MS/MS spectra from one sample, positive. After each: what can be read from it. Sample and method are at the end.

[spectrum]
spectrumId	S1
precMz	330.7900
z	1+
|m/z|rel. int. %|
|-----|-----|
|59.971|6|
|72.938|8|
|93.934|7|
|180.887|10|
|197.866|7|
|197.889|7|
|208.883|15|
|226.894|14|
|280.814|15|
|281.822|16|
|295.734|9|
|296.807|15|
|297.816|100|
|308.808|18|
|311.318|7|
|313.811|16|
Likely inorganic or metal-containing ion. Eluted at 740 s.

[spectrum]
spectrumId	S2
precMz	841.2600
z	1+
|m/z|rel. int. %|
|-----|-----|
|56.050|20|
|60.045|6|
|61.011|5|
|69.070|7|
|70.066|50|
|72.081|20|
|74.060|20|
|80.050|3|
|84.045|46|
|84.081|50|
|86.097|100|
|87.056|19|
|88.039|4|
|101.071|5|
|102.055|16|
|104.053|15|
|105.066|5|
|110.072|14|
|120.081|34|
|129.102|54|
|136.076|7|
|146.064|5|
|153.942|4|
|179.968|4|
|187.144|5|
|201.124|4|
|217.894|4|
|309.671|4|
Low-mass fragments fit 136.076 C8H10NO+, 129.102 C6H13N2O+, 120.081 C8H10N+, 102.055 C4H8NO2+, 87.056 C3H7N2O+, 86.097 C5H12N+, 84.081 C5H10N+, 84.045 C4H6NO+, 74.060 C3H8NO+, 72.081 C4H10N+, 70.066 C4H8N+, 69.070 C5H9+, 60.045 C2H6NO+, 56.050 C3H6N+. No formula scored well. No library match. Eluted at 313 s.

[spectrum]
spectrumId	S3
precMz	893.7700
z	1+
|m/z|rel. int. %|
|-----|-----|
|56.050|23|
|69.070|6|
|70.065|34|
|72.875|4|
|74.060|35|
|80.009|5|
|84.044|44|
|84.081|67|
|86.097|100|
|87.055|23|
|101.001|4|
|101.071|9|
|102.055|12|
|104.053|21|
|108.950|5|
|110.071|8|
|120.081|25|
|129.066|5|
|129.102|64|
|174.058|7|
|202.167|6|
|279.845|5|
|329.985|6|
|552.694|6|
Low-mass fragments fit 129.102 C6H13N2O+, 129.066 C5H9N2O2+, 120.081 C8H10N+, 110.071 C5H8N3+, 102.055 C4H8NO2+, 101.071 C4H9N2O+, 87.055 C3H7N2O+, 86.097 C5H12N+, 84.081 C5H10N+, 84.044 C4H6NO+, 74.060 C3H8NO+, 70.065 C4H8N+, 69.070 C5H9+, 56.050 C3H6N+. No formula scored well. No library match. Eluted at 330 s.

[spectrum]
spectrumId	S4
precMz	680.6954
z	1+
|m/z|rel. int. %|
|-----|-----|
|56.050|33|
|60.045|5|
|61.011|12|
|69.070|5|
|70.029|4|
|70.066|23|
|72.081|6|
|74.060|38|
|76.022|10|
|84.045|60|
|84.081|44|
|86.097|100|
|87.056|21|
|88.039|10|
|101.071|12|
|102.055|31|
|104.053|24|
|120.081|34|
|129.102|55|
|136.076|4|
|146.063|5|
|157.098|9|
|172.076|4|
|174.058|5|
Low-mass fragments fit 129.102 C6H13N2O+, 120.081 C8H10N+, 102.055 C4H8NO2+, 101.071 C4H9N2O+, 88.039 C3H6NO2+, 87.056 C3H7N2O+, 86.097 C5H12N+, 84.081 C5H10N+, 84.045 C4H6NO+, 74.060 C3H8NO+, 72.081 C4H10N+, 70.066 C4H8N+, 56.050 C3H6N+. No formula scored well. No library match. Eluted at 250 s.

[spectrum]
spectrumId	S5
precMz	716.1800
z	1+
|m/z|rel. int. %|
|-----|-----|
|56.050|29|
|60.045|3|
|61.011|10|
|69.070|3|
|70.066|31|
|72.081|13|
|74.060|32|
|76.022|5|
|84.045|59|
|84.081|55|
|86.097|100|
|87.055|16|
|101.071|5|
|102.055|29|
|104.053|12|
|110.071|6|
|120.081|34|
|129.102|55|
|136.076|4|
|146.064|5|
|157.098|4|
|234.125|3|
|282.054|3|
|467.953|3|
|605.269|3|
Low-mass fragments fit 129.102 C6H13N2O+, 120.081 C8H10N+, 110.071 C5H8N3+, 102.055 C4H8NO2+, 101.071 C4H9N2O+, 87.055 C3H7N2O+, 86.097 C5H12N+, 84.081 C5H10N+, 84.045 C4H6NO+, 74.060 C3H8NO+, 72.081 C4H10N+, 70.066 C4H8N+, 56.050 C3H6N+. No formula scored well. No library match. Eluted at 241 s.

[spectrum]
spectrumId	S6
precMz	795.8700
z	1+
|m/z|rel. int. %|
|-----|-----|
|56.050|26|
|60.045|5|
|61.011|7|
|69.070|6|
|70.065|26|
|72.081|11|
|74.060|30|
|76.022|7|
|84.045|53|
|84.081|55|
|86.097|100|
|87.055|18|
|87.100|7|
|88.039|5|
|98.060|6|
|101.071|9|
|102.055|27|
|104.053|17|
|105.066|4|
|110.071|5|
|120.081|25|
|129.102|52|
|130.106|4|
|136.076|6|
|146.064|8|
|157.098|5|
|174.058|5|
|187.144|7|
Low-mass fragments fit 157.098 C7H13N2O2+, 129.102 C6H13N2O+, 120.081 C8H10N+, 110.071 C5H8N3+, 102.055 C4H8NO2+, 101.071 C4H9N2O+, 98.060 C5H8NO+, 88.039 C3H6NO2+, 87.055 C3H7N2O+, 86.097 C5H12N+, 84.081 C5H10N+, 84.045 C4H6NO+, 74.060 C3H8NO+, 72.081 C4H10N+, 70.065 C4H8N+, 69.070 C5H9+, 56.050 C3H6N+. No formula scored well. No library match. Eluted at 242 s.

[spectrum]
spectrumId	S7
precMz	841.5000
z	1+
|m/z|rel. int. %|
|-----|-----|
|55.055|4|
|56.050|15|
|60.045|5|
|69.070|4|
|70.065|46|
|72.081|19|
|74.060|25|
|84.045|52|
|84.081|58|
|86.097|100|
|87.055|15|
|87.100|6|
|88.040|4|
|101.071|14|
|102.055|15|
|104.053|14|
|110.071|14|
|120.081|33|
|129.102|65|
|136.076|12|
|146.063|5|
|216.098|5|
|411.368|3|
Low-mass fragments fit 136.076 C8H10NO+, 129.102 C6H13N2O+, 120.081 C8H10N+, 110.071 C5H8N3+, 102.055 C4H8NO2+, 101.071 C4H9N2O+, 87.055 C3H7N2O+, 86.097 C5H12N+, 84.081 C5H10N+, 84.045 C4H6NO+, 74.060 C3H8NO+, 72.081 C4H10N+, 70.065 C4H8N+, 56.050 C3H6N+. No formula scored well. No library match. Eluted at 291 s.

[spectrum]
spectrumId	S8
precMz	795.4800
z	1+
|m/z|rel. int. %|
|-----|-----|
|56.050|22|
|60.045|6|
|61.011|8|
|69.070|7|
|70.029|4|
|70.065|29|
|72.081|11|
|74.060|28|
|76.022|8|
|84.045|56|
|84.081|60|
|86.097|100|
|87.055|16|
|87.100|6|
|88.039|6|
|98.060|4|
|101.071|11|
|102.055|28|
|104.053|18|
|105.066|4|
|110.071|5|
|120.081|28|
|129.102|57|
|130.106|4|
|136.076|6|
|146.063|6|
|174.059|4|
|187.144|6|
Low-mass fragments fit 129.102 C6H13N2O+, 120.081 C8H10N+, 102.055 C4H8NO2+, 101.071 C4H9N2O+, 88.039 C3H6NO2+, 87.055 C3H7N2O+, 86.097 C5H12N+, 84.081 C5H10N+, 84.045 C4H6NO+, 74.060 C3H8NO+, 72.081 C4H10N+, 70.065 C4H8N+, 69.070 C5H9+, 60.045 C2H6NO+, 56.050 C3H6N+. No formula scored well. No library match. Eluted at 241 s.

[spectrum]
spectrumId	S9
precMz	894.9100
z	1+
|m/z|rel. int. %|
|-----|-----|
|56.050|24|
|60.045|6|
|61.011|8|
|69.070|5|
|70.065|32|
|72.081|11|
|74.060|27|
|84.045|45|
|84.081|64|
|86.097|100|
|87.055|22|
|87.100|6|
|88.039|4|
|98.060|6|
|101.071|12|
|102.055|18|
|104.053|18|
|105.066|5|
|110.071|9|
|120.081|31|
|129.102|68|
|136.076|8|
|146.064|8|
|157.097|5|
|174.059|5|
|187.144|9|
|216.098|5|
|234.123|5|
Low-mass fragments fit 136.076 C8H10NO+, 120.081 C8H10N+, 110.071 C5H8N3+, 102.055 C4H8NO2+, 101.071 C4H9N2O+, 98.060 C5H8NO+, 87.055 C3H7N2O+, 86.097 C5H12N+, 84.081 C5H10N+, 84.045 C4H6NO+, 74.060 C3H8NO+, 72.081 C4H10N+, 70.065 C4H8N+, 69.070 C5H9+, 60.045 C2H6NO+, 56.050 C3H6N+. No formula scored well. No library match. Eluted at 241 s.

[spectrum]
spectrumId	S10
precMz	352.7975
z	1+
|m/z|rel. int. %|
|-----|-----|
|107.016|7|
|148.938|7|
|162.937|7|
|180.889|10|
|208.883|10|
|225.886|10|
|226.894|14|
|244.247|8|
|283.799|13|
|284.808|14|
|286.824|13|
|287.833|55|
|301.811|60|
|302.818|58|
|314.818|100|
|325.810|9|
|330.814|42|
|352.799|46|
Likely inorganic or metal-containing ion. Eluted at 736 s.

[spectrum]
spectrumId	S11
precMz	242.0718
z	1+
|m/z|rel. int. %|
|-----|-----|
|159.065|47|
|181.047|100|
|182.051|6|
Likely triacetin, CC(=O)OCC(COC(C)=O)OC(C)=O (C9H14O6, [M+Na]+). The selected precursor is its M+1 isotope peak. Eluted at 147 s.

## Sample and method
MS platform: Q Exactive
Method: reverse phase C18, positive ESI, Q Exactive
Run type: blank
Study: ABX 3D Mouse Plates 1-16
MassIVE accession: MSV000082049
